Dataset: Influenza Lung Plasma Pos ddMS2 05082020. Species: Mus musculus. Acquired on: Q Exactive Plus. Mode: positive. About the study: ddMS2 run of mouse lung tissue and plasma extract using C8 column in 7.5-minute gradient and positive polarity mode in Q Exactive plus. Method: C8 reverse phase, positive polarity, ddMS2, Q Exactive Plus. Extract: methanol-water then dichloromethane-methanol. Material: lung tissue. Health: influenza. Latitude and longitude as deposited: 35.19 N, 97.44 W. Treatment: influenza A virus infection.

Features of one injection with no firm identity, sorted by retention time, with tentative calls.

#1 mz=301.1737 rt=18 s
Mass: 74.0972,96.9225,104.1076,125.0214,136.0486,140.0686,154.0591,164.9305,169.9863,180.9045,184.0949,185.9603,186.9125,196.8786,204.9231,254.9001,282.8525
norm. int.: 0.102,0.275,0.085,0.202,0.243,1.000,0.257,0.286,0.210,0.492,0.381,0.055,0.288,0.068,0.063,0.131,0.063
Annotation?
By mass alone: 104.1076 C5H14NO+, 74.0972 C4H12N+.

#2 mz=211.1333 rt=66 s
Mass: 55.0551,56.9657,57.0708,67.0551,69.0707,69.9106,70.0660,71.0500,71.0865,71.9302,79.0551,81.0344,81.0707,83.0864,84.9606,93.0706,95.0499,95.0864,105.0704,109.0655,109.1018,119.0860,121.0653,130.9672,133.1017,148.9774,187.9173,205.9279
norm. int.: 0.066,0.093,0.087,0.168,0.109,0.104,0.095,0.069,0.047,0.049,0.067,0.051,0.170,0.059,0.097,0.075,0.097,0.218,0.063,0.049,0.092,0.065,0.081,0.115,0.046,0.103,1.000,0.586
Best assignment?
Likely formula C12H18O3 ([M+H]+, ion C12H19O3+). Much of the strong signal is not assigned to this ion.

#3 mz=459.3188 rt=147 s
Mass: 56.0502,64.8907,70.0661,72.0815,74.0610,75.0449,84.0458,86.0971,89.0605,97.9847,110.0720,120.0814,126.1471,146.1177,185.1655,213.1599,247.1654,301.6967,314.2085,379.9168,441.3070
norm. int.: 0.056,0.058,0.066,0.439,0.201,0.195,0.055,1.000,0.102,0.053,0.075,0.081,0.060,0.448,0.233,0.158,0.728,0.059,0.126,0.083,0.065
ion: C3H6N+,-,C4H8N+,C4H10N+,C3H8NO+,C3H7O2+,C4H6NO+,C5H12N+,-,-,C5H8N3+,C8H10N+,-,C7H16NO2+,C10H21N2O+,-,-,-,C15H28N3O4+,-,-
Best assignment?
Likely formula C22H42N4O6 ([M+H]+, ion C22H43N4O6+). Estimated probability 0.90.

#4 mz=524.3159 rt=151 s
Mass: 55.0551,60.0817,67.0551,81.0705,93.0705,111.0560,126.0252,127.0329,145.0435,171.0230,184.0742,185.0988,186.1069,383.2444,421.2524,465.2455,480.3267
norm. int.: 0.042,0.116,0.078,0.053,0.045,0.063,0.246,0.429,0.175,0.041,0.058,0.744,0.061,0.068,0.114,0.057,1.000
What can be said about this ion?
By mass alone: 111.0560 C5H7N2O+, 81.0705 C6H9+, 67.0551 C5H7+, 60.0817 C3H10N+. Ranked ion formulas (unconfirmed): C27H46N3O5S+, score 0.09.

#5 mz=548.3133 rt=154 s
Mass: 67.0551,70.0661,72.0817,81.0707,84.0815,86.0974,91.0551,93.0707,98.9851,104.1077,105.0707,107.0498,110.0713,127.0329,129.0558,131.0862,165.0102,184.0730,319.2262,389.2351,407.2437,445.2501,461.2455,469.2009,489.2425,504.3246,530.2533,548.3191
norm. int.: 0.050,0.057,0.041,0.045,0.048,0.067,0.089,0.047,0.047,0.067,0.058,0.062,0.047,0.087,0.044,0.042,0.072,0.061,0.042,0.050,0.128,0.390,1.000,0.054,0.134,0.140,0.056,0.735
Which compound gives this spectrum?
Precursor loses C3H9N to 489.2425. By mass alone: 107.0498 C7H7O+, 105.0707 C8H9+, 104.1077 C5H14NO+, 91.0551 C7H7+, 86.0974 C5H12N+, 70.0661 C4H8N+, 67.0551 C5H7+.

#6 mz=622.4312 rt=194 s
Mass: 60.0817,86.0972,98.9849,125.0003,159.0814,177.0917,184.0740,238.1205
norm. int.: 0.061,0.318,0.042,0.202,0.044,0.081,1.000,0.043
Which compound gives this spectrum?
By mass alone: 86.0972 C5H12N+, 60.0817 C3H10N+.

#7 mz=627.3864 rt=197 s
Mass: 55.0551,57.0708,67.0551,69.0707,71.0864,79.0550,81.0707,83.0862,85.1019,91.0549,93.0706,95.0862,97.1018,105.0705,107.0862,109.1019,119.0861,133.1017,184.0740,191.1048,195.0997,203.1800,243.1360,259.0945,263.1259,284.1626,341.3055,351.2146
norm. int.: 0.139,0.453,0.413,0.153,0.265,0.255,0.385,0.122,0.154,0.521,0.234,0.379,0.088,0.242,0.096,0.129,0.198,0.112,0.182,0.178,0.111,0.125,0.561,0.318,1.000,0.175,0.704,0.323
ion: C4H7+,C4H9+,C5H7+,C5H9+,C5H11+,C6H7+,C6H9+,C6H11+,C6H13+,C7H7+,C7H9+,C7H11+,C7H13+,C8H9+,C8H11+,C8H13+,C9H11+,C10H13+,C9H12O4+•,C10H16NaO2+,C9H16NaO3+,C15H23+,C14H20NaO2+,C13H16NaO4+,C13H20NaO4+,C15H24O5+•,C21H41O3+,-
Best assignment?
Tentative composition C35H56NaO8+. Estimated probability 0.52.

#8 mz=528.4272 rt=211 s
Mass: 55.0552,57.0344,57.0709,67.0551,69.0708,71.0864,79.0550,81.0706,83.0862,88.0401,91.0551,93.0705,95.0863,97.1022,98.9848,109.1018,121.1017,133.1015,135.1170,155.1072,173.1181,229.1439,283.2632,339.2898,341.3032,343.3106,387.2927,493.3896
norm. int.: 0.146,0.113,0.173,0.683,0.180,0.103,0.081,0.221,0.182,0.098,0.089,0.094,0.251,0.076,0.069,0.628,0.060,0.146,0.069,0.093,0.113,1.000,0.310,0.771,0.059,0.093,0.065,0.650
ion: C4H7+,C3H5O+,C4H9+,C5H7+,C5H9+,C5H11+,C6H7+,C6H9+,C6H11+,-,C7H7+,C7H9+,C7H11+,C7H13+,-,C8H13+,C9H13+,C10H13+,C10H15+,C9H15O2+,C9H17O3+,C12H21O4+,-,-,-,-,-,C30H53O5+
Best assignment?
Likely formula C30H54O6 ([M+NH4]+, ion C30H58NO6+). Estimated probability 0.94.

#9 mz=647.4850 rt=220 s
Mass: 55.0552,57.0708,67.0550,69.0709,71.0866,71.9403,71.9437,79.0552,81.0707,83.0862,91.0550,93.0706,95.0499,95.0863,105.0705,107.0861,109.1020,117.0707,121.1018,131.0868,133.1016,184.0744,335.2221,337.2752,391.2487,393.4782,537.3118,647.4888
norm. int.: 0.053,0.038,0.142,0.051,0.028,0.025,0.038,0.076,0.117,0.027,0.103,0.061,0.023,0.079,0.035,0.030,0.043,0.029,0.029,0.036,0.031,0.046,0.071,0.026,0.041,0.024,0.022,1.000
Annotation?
By mass alone: 133.1016 C10H13+, 131.0868 C10H11+, 121.1018 C9H13+, 117.0707 C9H9+, 109.1020 C8H13+, 107.0861 C8H11+, 105.0705 C8H9+, 95.0863 C7H11+, 95.0499 C6H7O+, 93.0706 C7H9+, 91.0550 C7H7+, 83.0862 C6H11+, 81.0707 C6H9+, 79.0552 C6H7+, 71.0866 C5H11+, 69.0709 C5H9+, 67.0550 C5H7+, 57.0708 C4H9+, 55.0552 C4H7+. Possible markers: 91.0550 (benzyl or tropylium).

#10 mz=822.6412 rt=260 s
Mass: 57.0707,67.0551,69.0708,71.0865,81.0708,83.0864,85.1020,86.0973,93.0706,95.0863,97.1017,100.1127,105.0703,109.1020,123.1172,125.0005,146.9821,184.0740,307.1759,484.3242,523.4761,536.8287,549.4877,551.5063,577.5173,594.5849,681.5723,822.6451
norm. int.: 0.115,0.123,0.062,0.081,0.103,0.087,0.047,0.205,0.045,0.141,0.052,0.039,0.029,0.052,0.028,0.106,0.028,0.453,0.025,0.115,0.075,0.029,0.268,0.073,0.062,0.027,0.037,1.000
ion: C4H9+,C5H7+,C5H9+,C5H11+,C6H9+,C6H11+,C6H13+,C5H12N+,C7H9+,C7H11+,C7H13+,C6H14N+,C8H9+,C8H13+,C9H15+,C2H6O4P+,-,C5H15NO4P+,-,-,C33H63O4+,-,-,C35H67O4+,-,C38H76NO3+,-,C48H89NO7P+ precursor
Identity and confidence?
Likely formula C48H88NO7P ([M+H]+, ion C48H89NO7P+). This scan alone may not settle the call. Estimated probability 0.78.

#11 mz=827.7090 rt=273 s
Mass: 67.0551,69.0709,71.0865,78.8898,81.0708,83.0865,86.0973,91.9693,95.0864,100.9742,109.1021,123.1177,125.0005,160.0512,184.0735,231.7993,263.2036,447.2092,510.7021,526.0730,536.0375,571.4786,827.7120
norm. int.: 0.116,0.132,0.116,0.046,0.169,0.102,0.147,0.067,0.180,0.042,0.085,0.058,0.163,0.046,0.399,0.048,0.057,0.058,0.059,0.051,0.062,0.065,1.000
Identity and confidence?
By mass alone: 123.1177 C9H15+, 109.1021 C8H13+, 95.0864 C7H11+, 86.0973 C5H12N+, 83.0865 C6H11+, 81.0708 C6H9+, 71.0865 C5H11+, 69.0709 C5H9+, 67.0551 C5H7+.

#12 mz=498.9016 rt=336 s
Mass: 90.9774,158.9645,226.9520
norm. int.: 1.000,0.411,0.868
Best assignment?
Probably not a sample metabolite as such: salt cluster ion, C7H3O10F6Na6+. Estimated probability 0.96.
